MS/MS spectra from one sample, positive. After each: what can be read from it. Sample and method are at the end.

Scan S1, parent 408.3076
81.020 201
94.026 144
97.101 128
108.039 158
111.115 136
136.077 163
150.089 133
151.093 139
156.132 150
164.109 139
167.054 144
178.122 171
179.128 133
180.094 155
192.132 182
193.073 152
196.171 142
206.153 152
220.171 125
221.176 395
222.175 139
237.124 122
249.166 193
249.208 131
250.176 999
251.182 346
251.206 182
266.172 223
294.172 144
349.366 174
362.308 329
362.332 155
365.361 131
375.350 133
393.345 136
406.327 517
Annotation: Unknown. Eluted at 467 s.

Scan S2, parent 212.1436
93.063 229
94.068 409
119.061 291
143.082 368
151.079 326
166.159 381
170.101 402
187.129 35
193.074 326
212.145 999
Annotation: Best ion formula, uncertain: C15H18N+. A better scan would help confirm this. Eluted at 536 s.

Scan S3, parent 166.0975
84.042 138
123.844 67
124.087 647 C6H10N3+ loss of C2H2O
124.141 44
125.033 89
125.070 127 C6H9N2O+ loss of C2H3N
125.988 81
148.090 107
150.966 69
153.959 99
166.098 999 precursor
Annotation: Likely formula C8H11N3O ([M+H]+, ion C8H12N3O+). A better scan would help confirm this. Eluted at 492 s.

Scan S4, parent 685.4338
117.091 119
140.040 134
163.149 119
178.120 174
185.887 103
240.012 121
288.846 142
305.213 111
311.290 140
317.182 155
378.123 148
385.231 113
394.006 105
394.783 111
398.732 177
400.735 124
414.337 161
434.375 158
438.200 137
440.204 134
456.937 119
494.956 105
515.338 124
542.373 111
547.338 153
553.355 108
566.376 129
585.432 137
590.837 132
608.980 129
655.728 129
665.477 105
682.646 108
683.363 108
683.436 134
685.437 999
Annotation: Best ion formula, uncertain: C42H63NaO4P+. This ion alone may not settle the call. Eluted at 519 s.

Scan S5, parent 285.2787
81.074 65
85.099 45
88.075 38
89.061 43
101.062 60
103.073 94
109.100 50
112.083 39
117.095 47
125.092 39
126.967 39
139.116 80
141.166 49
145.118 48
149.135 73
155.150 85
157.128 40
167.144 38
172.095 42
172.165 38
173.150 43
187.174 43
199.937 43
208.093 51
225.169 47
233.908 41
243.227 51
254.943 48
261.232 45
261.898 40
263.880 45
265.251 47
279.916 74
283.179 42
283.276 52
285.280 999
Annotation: Best ion formula, uncertain: C18H37O2+. A better scan would help confirm this. Eluted at 503 s.

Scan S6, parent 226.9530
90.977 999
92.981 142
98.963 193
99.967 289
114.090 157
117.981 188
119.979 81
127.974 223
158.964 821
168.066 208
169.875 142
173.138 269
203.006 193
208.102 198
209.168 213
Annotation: Likely inorganic or metal-containing ion. A better scan would help confirm this. Eluted at 558 s.

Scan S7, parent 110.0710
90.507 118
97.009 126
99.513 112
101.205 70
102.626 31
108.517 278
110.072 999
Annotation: Best ion formula, uncertain: C5H8N3+. A better scan would help confirm this. Eluted at 553 s.

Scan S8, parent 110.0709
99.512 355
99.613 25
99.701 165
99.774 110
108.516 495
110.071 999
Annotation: Best ion formula, uncertain: C5H8N3+. A better scan would help confirm this. Eluted at 551 s.

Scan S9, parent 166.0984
82.945 30
107.062 61 C6H7N2+ loss of C2H5NO
117.091 49
118.962 38
124.087 450 C6H10N3+ loss of C2H2O
125.080 61
148.086 32 C8H10N3+ loss of H2O
148.869 67
149.073 19 C8H9N2O+ loss of NH3
150.055 60
150.082 51
166.098 999 precursor
Annotation: Likely formula C8H11N3O ([M+H]+, ion C8H12N3O+). A better scan would help confirm this. Eluted at 529 s.
Ranked candidates for C8H11N3O [M+H]+: N-(2,5-dimethylpyrimidin-4-yl)acetamide, CC(=O)Nc1nc(C)ncc1C (in silico) (0.06); N-(2,6-dimethylpyrimidin-4-yl)acetamide, CC(=O)Nc1cc(C)nc(C)n1 (in silico) (0.05); N-(4,6-dimethylpyrimidin-2-yl)acetamide, CC(=O)Nc1nc(C)cc(C)n1 (0.05); none of these (0.84)

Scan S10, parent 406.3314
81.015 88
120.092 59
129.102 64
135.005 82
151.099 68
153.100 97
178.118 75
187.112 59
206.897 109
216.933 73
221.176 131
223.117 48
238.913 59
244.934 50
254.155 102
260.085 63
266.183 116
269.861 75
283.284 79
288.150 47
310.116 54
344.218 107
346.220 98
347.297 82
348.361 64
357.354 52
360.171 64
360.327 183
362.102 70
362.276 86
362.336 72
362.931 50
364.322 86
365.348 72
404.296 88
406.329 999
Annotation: Best ion formula, uncertain: C25H44NO3+. A better scan would help confirm this. Eluted at 547 s.

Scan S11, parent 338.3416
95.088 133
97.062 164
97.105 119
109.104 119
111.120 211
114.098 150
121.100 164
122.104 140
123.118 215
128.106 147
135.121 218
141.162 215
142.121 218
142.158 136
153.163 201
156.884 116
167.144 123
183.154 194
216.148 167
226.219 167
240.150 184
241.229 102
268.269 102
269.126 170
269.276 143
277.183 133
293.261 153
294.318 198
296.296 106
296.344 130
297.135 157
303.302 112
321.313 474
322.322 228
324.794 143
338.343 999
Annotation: Best ion formula, uncertain: C22H44NO+. Eluted at 476 s.

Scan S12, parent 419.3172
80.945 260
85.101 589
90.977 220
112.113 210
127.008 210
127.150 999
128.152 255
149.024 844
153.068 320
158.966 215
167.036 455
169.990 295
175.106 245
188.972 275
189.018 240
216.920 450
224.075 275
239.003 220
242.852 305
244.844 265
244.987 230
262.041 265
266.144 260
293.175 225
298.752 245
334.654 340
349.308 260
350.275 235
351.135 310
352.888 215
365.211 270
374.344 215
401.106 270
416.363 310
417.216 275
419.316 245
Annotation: Best ion formula, uncertain: C26H43O4+. Much of the strong signal is not assigned to this ion. Eluted at 537 s.

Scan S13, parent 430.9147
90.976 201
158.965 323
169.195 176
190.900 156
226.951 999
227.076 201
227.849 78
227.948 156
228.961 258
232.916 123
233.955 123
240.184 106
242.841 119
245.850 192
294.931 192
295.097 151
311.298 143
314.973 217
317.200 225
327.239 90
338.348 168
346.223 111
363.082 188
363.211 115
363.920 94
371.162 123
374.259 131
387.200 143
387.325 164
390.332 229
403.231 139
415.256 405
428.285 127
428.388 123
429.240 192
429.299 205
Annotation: Likely inorganic or metal-containing ion. A better scan would help confirm this. Eluted at 584 s.

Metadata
Acquired on: maXis
Sample: run type: blank; method: C18 reversed-phase, positive mode, maXis
Dataset: Skin of the Hadza - C18-LC-MS/MS Positive Polarity
